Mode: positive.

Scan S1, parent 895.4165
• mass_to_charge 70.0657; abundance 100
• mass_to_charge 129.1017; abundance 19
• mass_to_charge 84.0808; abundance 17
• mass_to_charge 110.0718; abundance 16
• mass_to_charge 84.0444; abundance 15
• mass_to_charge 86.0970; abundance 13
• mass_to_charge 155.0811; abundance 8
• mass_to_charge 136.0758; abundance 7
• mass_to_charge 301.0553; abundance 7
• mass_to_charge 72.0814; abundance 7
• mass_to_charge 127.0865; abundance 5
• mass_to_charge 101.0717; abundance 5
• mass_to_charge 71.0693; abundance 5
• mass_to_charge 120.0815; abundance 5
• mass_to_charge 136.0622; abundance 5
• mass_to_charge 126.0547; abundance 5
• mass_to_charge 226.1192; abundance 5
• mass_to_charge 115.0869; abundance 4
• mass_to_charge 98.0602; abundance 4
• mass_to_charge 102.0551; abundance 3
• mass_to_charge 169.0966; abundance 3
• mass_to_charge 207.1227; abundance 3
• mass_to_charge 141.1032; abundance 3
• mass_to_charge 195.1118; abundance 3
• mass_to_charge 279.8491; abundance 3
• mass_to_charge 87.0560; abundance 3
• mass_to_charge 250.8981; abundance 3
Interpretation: By mass alone: 136.0758 C8H10NO+, 86.0970 C5H12N+, 84.0808 C5H10N+, 84.0444 C4H6NO+, 70.0657 C4H8N+. Possible markers: 84.0808 (lysine or pipecolate immonium), 70.0657 (proline immonium). Formula: undetermined. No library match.

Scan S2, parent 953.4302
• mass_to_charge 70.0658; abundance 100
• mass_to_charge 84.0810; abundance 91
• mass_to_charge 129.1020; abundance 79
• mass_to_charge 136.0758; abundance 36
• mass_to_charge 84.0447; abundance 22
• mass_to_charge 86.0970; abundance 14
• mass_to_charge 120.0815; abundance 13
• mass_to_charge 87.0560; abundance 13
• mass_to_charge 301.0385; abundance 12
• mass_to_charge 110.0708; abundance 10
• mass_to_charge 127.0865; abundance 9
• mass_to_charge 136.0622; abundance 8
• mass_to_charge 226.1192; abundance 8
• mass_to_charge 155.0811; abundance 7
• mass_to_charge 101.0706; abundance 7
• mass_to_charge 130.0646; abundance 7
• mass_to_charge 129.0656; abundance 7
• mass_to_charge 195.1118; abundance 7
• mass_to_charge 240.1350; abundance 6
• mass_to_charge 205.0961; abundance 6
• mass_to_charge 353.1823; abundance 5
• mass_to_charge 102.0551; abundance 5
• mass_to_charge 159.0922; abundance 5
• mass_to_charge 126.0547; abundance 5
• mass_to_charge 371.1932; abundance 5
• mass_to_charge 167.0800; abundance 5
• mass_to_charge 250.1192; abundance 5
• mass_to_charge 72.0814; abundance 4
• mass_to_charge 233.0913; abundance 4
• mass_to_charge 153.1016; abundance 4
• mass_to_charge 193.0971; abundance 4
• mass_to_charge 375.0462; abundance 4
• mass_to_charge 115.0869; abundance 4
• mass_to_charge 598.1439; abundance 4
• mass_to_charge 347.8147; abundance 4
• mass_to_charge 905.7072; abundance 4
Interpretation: By mass alone: 136.0758 C8H10NO+, 86.0970 C5H12N+, 84.0810 C5H10N+, 84.0447 C4H6NO+, 70.0658 C4H8N+. Possible markers: 136.0758 (tyrosine immonium), 84.0810 (lysine or pipecolate immonium), 84.0447 (glutamate or glutamine fragment). Formula: undetermined. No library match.

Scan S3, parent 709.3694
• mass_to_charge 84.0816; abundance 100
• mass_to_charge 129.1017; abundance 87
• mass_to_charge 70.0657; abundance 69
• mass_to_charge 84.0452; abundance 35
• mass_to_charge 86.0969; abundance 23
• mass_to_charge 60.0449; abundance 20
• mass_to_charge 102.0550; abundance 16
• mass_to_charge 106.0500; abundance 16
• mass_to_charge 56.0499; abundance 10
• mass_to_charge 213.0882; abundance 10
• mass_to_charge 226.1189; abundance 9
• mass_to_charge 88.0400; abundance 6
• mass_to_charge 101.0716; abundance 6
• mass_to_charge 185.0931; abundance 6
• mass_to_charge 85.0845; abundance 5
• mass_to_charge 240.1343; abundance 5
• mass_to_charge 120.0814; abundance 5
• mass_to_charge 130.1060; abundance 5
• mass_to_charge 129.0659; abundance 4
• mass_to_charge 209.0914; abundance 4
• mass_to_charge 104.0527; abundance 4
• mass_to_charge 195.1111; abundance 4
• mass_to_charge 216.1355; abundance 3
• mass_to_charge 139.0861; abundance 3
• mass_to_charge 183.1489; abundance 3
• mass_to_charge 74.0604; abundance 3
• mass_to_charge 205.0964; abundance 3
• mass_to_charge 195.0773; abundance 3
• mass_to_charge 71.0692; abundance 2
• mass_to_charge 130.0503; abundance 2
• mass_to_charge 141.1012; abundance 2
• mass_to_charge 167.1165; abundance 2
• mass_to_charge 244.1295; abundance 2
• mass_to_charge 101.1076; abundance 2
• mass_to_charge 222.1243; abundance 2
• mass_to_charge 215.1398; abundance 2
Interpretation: By mass alone: 86.0969 C5H12N+, 84.0816 C5H10N+, 84.0452 C4H6NO+, 70.0657 C4H8N+, 60.0449 C2H6NO+. Possible markers: 86.0969 (leucine or isoleucine immonium), 84.0816 (lysine or pipecolate immonium), 84.0452 (glutamate or glutamine fragment). Formula: undetermined. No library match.

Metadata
Organism listed for the study: Rattus norvegicus
Instrument: Thermo Q Exactive HF-X Orbitrap
Preparation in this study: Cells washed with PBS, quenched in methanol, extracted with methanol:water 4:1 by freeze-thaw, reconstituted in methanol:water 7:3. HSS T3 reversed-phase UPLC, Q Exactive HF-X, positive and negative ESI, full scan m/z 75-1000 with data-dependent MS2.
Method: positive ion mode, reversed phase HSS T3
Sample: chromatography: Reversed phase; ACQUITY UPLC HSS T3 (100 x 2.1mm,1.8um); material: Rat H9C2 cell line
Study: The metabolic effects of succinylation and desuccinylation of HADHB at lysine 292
